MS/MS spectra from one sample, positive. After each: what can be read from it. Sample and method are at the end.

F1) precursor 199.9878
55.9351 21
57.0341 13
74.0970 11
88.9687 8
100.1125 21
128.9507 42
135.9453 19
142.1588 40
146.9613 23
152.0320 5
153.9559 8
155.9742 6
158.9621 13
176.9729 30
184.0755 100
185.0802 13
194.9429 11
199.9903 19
Likely iron adduct ion: FeC5H8N2O3+. It comes off at 2.0 min.

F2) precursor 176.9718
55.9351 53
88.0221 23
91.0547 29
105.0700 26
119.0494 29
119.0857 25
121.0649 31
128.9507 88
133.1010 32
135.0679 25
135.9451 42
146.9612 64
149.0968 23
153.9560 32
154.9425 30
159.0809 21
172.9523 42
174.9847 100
Likely iron adduct ion: FeC4H6N2ONa+. It comes off at 2.1 min.

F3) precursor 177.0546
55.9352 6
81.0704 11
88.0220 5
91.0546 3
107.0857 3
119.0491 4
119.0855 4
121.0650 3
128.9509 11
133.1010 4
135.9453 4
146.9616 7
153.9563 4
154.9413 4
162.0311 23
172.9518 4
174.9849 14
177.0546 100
Precursor loses C3H2O3 to 91.0546. Main product ions: 121.0650 C8H9O+, 119.0491 C8H7O+, 91.0546 C7H7+. Best ion formula, uncertain: C10H9O3+. It comes off at 2.3 min.

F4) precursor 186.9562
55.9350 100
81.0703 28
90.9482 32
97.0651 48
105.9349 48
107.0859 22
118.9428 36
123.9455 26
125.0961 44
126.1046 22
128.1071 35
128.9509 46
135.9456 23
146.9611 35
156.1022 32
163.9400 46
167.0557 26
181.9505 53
Likely inorganic or metal-containing ion. It comes off at 2.3 min.

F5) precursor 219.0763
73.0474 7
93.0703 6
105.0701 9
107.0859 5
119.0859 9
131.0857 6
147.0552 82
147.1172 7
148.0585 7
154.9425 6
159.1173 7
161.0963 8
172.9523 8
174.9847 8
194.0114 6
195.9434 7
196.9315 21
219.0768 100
Best ion formula, uncertain: C11H11N2O3+. This spectrum alone may not be enough to confirm it. It comes off at 2.4 min.

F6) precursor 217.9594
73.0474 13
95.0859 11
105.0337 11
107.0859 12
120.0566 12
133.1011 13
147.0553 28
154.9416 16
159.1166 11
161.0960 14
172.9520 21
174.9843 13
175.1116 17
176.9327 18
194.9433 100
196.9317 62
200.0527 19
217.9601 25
Likely inorganic or metal-containing ion. A better scan would help confirm this. It comes off at 2.1 min.

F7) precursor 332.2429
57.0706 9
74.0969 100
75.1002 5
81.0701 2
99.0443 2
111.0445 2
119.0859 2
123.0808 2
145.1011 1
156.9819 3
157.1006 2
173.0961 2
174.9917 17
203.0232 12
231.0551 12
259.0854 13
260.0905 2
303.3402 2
Low-mass fragments fit 74.0969 C4H12N+. Tentative formulas, best first: C17H34NO5+ (43% of fragment height). It comes off at 2.1 min.

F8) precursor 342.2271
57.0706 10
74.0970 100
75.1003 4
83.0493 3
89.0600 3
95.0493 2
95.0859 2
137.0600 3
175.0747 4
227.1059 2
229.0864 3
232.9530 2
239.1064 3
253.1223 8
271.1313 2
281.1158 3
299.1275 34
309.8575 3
Best ion formula, uncertain: C18H32NO5+. A better scan would help confirm this. It comes off at 2.3 min.

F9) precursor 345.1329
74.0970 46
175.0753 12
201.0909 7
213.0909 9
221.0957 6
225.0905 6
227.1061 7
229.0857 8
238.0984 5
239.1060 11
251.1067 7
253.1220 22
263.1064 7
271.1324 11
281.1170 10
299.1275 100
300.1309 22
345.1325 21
Precursor loses CH2O2 to 299.1275, CH2O2 + H2O to 281.1170, C2H2O3 to 271.1324. Assigned ions: 281.1170 C18H17O3+, 253.1220 C17H17O2+, 175.0753 C11H11O2+. C19H21O6+; most likely C19H20O6 as [M+H]+. No structure assigned. It comes off at 2.4 min.

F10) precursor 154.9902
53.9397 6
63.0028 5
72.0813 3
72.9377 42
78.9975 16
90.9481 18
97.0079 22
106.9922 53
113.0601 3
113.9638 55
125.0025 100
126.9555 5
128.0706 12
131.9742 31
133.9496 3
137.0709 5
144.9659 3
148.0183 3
Likely iron adduct ion: FeC4H7N2O+. It comes off at 2.1 min.

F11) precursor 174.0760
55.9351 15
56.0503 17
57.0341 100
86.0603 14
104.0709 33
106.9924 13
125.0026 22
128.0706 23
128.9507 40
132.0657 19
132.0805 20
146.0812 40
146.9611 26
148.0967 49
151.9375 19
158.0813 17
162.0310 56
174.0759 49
Precursor loses CO to 146.0812, C2H2O to 132.0657, CH2O2 to 128.0706. Assigned ions: 146.0812 C6H12NO3+, 57.0341 C3H5O+. Best ion formula, uncertain: C7H12NO4+. It comes off at 2.3 min.

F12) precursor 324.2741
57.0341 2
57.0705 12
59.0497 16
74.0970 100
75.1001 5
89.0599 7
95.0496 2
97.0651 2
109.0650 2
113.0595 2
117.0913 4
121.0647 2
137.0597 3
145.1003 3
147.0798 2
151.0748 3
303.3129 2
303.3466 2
Best ion formula, uncertain: C16H38NO5+. This spectrum alone may not be enough to confirm it. It comes off at 2.3 min.

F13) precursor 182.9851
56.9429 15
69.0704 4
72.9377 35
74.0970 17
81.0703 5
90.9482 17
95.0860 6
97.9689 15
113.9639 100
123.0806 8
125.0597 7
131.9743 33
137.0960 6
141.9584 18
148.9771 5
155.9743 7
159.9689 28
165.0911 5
Likely inorganic or metal-containing ion. It comes off at 2.0 min.

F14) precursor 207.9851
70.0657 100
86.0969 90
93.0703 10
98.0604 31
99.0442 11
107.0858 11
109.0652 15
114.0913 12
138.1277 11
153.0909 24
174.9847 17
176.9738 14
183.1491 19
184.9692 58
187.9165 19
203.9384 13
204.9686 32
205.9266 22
No annotation. It comes off at 2.2 min.

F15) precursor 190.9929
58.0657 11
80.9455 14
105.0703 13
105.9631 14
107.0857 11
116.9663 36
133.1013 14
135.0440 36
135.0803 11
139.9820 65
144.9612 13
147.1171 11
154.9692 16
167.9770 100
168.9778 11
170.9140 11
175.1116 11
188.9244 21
Likely inorganic or metal-containing ion. It comes off at 2.4 min.

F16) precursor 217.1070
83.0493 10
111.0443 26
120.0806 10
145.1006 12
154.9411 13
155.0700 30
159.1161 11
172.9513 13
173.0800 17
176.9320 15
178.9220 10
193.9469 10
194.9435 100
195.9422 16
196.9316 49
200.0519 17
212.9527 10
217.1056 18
Low-mass fragments fit 111.0443 C6H7O2+, 83.0493 C5H7O+. It comes off at 1.9 min.

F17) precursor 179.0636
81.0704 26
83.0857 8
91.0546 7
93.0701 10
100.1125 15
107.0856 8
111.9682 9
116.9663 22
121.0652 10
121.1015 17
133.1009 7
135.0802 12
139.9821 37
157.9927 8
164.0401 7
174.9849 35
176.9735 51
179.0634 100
Low-mass fragments fit 93.0701 C7H9+, 91.0546 C7H7+. It comes off at 2.2 min.

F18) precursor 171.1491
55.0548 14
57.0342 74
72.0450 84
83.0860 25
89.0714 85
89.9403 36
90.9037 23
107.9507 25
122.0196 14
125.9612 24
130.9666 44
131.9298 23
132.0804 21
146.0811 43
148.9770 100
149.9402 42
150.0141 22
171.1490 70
Main product ions: 89.0714 C3H9N2O+, 72.0450 C3H6NO+. C9H19N2O+; most likely C9H18N2O as [M+H]+. No structure assigned. Much of the strong signal is not assigned to this ion. It comes off at 2.3 min.

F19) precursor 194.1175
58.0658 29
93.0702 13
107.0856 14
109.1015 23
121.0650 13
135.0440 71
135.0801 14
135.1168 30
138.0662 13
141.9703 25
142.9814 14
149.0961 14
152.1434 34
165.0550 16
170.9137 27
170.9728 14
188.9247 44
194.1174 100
Precursor loses CH3NO to 149.0961, C3H9N to 135.0440. Main product ions: 135.1168 C10H15+, 135.0440 C8H7O2+. C11H16NO2+; most likely C11H15NO2 as [M+H]+. No structure assigned. It comes off at 2.1 min.

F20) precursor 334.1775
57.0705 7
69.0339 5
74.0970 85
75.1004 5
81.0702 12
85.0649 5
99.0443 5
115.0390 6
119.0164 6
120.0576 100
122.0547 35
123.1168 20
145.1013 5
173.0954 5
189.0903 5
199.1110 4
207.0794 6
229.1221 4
C16H29ClNO4+; most likely C16H28ClNO4 as [M+H]+. No structure assigned. A better scan would help confirm this. It comes off at 2.3 min.
Candidates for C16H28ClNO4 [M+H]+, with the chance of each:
  CC1(C)CC(OC(=O)CCCC(=O)O)CC(C)(C)N1CCCl (in silico), p=10%
  something else, p=90%

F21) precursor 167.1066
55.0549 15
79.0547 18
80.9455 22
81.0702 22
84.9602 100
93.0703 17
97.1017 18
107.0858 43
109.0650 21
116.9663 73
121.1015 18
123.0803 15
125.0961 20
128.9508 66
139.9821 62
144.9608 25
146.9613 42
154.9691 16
Precursor loses C2H2O to 125.0961, CH2O2 to 121.1015, C2H4O2 to 107.0858. Fragments: 125.0961 C8H13O+, 121.1015 C9H13+, 109.0650 C7H9O+, 107.0858 C8H11+, 81.0702 C6H9+, 79.0547 C6H7+. C10H15O2+; most likely C10H14O2 as [M+H]+. No structure assigned. Much of the strong signal is not assigned to this ion. It comes off at 2.3 min.

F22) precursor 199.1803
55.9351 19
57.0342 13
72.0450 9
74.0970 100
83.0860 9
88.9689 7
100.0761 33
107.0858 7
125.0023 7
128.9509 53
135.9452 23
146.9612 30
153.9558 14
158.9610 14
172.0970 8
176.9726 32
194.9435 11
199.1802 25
C11H23N2O+; most likely C11H22N2O as [M+H]+. No structure assigned. Much of the strong signal is not assigned to this ion. It comes off at 2.4 min.

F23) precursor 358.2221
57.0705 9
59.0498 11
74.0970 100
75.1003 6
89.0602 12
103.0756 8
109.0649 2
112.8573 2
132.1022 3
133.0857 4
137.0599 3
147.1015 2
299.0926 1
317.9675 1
Main product ions: 103.0756 C5H11O2+, 89.0602 C4H9O2+, 74.0970 C4H12N+, 59.0498 C3H7O+, 57.0705 C4H9+. Best ion formula, uncertain: C18H32NO6+. It comes off at 2.1 min.

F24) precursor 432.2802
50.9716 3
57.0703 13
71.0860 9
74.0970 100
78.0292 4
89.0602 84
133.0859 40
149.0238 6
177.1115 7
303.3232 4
Best ion formula, uncertain: C18H42NO10+. Likely class: Organooxygen compounds. It comes off at 2.1 min.

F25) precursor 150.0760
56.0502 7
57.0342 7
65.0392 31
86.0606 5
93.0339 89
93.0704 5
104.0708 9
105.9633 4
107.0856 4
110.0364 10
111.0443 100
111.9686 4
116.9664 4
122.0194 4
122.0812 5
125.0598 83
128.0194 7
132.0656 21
Precursor loses H2O to 132.0656. Fragments: 132.0656 C5H10NO3+, 104.0708 C4H10NO2+. C5H12NO4+; most likely C5H11NO4 as [M+H]+. No structure assigned. Much of the strong signal is not assigned to this ion. It comes off at 2.2 min.

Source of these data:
Source given for the study: environmental samples
Instrument: Q Exactive HF
Preparation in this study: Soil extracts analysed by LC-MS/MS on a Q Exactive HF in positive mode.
Sample metadata: setting: forest; method: positive mode LC-MS/MS, Q Exactive HF; material: forest soil
Data set: Tuebingen Forest Soil Meta-Metabolome
Keywords: Soil, Meta-Metabolome
Repository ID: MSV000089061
